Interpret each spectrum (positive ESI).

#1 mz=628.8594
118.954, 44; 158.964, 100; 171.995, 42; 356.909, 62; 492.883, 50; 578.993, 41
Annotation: Reads as inorganic or metal-containing ion. tR 1683 s. Energy setting: 21.

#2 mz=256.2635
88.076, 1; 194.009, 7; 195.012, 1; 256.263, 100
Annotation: The ion is C16H34NO+. A better scan would help confirm this. tR 1683 s. Energy setting: 21.

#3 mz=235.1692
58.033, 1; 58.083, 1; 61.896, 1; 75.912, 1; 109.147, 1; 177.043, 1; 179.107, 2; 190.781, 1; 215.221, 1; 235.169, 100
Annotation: C15H23O2+; most likely C15H22O2 as [M+H]+. No structure assigned. tR 1683 s. Energy setting: 21.

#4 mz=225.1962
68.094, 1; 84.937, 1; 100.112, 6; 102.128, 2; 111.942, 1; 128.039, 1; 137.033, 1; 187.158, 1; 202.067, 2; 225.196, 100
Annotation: Tentatively Dicyclohexylurea, O=C(NC1CCCCC1)NC1CCCCC1 (C13H24N2O, [M+H]+). tR 1684 s. Energy setting: 21.

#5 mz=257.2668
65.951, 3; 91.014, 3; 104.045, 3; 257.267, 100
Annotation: Ion formula probably C16H34NO+. The selected precursor is its M+1 isotope peak. tR 1684 s. Energy setting: 21.

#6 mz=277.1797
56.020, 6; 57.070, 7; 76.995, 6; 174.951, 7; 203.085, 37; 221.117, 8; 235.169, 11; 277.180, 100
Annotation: Ion formula probably C17H25O3+. tR 1684 s. Energy setting: 21.

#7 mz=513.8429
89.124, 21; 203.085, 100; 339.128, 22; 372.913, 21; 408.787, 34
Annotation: Reads as inorganic or metal-containing ion. A better scan would help confirm this. tR 1684 s. Energy setting: 21.

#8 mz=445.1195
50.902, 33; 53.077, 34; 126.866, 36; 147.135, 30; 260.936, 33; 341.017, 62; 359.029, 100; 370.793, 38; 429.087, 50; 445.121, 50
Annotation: Reads as siloxane background ion. A better scan would help confirm this. tR 1685 s. Energy setting: 21.

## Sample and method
Sample origin: Homo sapiens; human cytomegalovirus
Mass spectrometer: Thermo Orbitrap Exploris 240
Run details: method: positive mode, reversed phase C18; strain: primary human foreskin fibroblasts (HFF); time: 72 hours post infection; treatment: HCMV infection with vehicle (water); material: cultured primary fibroblast cells; sample source: Primary human fibroblast cells (HFF)
Data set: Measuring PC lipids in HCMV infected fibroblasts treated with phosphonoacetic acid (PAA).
